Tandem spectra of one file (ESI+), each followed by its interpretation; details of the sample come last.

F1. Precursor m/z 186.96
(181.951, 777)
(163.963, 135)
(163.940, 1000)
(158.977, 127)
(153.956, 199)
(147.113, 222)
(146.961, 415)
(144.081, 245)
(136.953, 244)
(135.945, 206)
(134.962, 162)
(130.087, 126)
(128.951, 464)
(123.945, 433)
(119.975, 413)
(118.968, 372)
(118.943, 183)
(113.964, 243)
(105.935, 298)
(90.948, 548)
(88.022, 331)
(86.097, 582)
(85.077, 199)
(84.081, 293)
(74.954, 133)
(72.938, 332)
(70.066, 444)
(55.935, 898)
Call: Reads as inorganic or metal-containing ion. Estimated probability 0.80. It comes off at 46 s.

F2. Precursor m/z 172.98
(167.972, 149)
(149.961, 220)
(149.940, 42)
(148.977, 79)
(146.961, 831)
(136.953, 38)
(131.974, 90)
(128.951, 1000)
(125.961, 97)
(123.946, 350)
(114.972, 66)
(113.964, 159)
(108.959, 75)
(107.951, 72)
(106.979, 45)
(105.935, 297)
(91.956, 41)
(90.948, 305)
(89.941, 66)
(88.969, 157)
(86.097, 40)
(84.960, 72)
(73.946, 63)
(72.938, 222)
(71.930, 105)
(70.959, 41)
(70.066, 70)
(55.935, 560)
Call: Reads as inorganic or metal-containing ion. Estimated probability 0.80. It comes off at 47 s.

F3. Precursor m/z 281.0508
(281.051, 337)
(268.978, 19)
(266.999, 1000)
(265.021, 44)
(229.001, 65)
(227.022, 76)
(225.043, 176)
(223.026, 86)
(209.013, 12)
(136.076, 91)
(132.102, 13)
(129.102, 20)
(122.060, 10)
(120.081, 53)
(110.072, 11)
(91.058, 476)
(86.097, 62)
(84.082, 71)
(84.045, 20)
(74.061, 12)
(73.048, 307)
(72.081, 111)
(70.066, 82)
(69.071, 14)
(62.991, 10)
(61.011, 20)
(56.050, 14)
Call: Reads as siloxane background ion. Estimated probability 0.95. It comes off at 48 s.

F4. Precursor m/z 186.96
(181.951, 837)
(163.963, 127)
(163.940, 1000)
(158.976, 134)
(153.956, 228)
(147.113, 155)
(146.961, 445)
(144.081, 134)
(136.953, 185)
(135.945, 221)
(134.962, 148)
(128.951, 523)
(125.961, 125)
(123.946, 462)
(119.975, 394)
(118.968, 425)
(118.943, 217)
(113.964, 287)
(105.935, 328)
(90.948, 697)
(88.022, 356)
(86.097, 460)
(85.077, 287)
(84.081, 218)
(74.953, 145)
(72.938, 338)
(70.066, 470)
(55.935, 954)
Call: Reads as inorganic or metal-containing ion. Estimated probability 0.80. It comes off at 48 s.

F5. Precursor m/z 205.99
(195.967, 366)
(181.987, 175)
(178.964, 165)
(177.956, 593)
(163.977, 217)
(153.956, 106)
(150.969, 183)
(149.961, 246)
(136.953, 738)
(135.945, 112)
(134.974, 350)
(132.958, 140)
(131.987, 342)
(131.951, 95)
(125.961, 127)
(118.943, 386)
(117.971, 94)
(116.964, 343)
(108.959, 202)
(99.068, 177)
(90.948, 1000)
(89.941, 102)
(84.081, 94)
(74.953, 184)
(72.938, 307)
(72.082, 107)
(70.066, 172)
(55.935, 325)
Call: Reads as inorganic or metal-containing ion. Estimated probability 0.80. It comes off at 48 s.

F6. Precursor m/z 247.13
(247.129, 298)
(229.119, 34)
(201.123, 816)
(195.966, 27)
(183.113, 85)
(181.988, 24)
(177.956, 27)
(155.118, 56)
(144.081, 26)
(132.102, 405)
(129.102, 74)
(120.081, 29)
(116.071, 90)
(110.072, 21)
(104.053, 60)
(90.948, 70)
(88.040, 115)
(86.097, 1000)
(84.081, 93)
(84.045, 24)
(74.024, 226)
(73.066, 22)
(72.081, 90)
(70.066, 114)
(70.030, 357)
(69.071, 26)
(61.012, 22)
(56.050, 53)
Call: Low-mass fragments fit 155.118 C8H15N2O+, 132.102 C6H14NO2+, 129.102 C6H13N2O+, 116.071 C5H10NO2+, 88.040 C3H6NO2+, 86.097 C5H12N+, 70.066 C4H8N+. Possible markers: 86.097 (leucine or isoleucine immonium). No confident formula. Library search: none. It comes off at 49 s.

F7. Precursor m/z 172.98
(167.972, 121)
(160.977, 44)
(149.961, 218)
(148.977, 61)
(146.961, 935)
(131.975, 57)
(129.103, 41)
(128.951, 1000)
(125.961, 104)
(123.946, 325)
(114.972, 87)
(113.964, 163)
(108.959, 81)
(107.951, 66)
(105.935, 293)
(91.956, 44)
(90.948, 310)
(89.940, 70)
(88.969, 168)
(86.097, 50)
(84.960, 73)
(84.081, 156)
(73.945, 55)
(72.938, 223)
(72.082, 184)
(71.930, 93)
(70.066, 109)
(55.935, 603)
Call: Reads as inorganic or metal-containing ion. Estimated probability 0.80. It comes off at 50 s.

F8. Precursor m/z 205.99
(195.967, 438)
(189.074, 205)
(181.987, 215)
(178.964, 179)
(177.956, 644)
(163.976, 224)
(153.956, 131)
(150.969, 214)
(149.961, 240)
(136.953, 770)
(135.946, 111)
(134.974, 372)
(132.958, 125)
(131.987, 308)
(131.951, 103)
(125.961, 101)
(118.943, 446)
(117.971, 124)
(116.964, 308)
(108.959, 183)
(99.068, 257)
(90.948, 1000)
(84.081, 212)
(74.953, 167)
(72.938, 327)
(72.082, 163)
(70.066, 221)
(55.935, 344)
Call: Reads as inorganic or metal-containing ion. Estimated probability 0.80. It comes off at 50 s.

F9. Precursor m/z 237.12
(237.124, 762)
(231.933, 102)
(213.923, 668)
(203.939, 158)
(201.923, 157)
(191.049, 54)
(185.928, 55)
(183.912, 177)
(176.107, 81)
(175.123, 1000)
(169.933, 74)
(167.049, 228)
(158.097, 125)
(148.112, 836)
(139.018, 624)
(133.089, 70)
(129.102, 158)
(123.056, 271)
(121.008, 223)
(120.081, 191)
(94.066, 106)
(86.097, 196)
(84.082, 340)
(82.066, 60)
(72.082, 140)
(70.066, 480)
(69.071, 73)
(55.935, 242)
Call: Low-mass fragments fit 129.102 C6H13N2O+, 94.066 C6H8N+, 86.097 C5H12N+, 82.066 C5H8N+. Possible markers: 86.097 (leucine or isoleucine immonium). No confident formula. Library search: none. It comes off at 50 s.

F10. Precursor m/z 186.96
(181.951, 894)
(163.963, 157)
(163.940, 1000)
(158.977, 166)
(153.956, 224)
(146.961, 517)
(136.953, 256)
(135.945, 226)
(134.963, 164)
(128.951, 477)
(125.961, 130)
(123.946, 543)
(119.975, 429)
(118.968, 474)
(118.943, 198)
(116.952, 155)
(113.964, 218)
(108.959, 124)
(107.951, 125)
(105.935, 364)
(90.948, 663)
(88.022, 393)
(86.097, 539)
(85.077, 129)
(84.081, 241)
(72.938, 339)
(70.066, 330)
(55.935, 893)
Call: Reads as inorganic or metal-containing ion. Estimated probability 0.80. It comes off at 51 s.

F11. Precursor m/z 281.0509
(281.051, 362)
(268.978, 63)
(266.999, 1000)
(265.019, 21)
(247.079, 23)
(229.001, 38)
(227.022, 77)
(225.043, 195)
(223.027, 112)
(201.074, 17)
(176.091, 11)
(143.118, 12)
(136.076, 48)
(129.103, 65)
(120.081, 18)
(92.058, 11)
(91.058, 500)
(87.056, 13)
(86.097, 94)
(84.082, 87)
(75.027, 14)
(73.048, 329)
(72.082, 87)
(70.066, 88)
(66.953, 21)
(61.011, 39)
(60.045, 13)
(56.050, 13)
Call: Reads as siloxane background ion. Estimated probability 0.95. It comes off at 51 s.

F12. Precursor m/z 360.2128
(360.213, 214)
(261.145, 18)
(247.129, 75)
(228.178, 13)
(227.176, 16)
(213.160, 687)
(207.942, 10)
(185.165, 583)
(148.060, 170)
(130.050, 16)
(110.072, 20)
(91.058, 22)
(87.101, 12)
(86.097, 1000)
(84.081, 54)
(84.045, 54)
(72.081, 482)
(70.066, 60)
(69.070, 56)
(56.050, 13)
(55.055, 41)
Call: Low-mass fragments fit 86.097 C5H12N+, 84.081 C5H10N+, 84.045 C4H6NO+, 70.066 C4H8N+, 69.070 C5H9+. Possible markers: 86.097 (leucine or isoleucine immonium). No confident formula. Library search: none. It comes off at 52 s.

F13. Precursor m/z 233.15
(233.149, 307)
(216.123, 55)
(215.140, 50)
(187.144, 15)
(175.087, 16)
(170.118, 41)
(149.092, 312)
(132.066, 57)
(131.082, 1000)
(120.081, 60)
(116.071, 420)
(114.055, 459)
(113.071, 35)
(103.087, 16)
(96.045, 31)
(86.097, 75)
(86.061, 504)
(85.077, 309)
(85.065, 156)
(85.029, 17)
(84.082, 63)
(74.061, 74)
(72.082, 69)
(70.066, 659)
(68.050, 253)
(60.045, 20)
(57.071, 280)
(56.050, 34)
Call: Low-mass fragments fit 149.092 C5H13N2O3+, 132.066 C5H10NO3+, 131.082 C5H11N2O2+, 116.071 C5H10NO2+, 114.055 C5H8NO2+, 86.097 C5H12N+, 86.061 C4H8NO+, 85.077 C4H9N2+, 74.061 C3H8NO+. No confident formula. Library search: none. It comes off at 52 s.

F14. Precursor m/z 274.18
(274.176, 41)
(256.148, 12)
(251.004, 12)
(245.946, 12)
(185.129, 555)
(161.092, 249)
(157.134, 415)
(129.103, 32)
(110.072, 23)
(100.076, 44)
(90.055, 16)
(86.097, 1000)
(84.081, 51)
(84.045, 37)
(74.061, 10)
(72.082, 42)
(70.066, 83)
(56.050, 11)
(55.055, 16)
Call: Low-mass fragments fit 86.097 C5H12N+, 84.081 C5H10N+. Possible markers: 86.097 (leucine or isoleucine immonium). No confident formula. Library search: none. It comes off at 53 s.

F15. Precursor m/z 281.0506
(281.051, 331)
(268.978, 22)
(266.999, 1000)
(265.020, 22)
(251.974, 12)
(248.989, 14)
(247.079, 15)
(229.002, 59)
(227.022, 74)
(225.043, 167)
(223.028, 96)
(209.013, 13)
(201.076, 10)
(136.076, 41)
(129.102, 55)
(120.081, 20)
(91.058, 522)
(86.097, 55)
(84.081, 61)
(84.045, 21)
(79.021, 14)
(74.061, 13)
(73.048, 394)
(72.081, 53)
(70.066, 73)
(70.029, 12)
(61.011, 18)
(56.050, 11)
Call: Reads as siloxane background ion. Estimated probability 0.95. It comes off at 53 s.

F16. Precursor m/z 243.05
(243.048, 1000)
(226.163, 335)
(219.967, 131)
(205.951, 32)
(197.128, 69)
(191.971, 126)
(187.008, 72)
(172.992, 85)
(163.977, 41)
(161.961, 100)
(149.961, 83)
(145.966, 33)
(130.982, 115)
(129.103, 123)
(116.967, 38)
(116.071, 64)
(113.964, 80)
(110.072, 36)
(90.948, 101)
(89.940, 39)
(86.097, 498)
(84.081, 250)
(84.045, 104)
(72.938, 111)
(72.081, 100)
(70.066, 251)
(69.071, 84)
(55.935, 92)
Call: Low-mass fragments fit 84.045 C4H6NO+, 69.071 C5H9+. Possible markers: 84.045 (glutamate or glutamine fragment). No confident formula. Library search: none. It comes off at 55 s.

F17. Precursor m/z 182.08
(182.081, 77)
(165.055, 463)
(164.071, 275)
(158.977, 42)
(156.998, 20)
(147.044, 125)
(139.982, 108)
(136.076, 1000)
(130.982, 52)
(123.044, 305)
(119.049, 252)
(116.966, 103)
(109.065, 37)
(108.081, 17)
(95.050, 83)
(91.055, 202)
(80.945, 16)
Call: Low-mass fragments fit 136.076 C8H10NO+, 123.044 C7H7O2+, 95.050 C6H7O+, 91.055 C7H7+. Possible markers: 136.076 (tyrosine immonium), 91.055 (benzyl or tropylium). No confident formula. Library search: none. It comes off at 55 s.

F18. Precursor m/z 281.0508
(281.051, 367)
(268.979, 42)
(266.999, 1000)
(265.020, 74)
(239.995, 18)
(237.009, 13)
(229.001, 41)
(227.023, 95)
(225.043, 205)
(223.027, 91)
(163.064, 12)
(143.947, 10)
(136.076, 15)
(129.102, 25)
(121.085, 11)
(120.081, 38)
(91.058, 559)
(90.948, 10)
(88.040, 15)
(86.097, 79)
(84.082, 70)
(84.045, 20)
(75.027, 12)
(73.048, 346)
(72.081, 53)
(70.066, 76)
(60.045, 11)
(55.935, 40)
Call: Reads as siloxane background ion. Estimated probability 0.95. It comes off at 56 s.

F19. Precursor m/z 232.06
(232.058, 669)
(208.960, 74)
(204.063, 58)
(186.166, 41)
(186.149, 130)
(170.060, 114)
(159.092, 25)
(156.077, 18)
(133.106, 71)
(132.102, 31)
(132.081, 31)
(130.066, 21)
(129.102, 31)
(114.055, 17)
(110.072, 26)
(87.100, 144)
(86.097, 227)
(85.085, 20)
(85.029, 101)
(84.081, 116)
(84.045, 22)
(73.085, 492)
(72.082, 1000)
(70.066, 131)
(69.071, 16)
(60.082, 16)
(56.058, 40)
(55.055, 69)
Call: Low-mass fragments fit 85.029 C4H5O2+. No confident formula. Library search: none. It comes off at 56 s.

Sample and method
Organism or sample type: Penicillium viridicatum
Mass spectrometer: Q Exactive Plus
Preparation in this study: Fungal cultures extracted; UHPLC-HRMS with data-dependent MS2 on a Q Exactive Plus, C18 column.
Method: UHPLC-HRMS ddMS2 C18 Q Exactive Plus
Dataset: environmental fungi dataset 01
Repository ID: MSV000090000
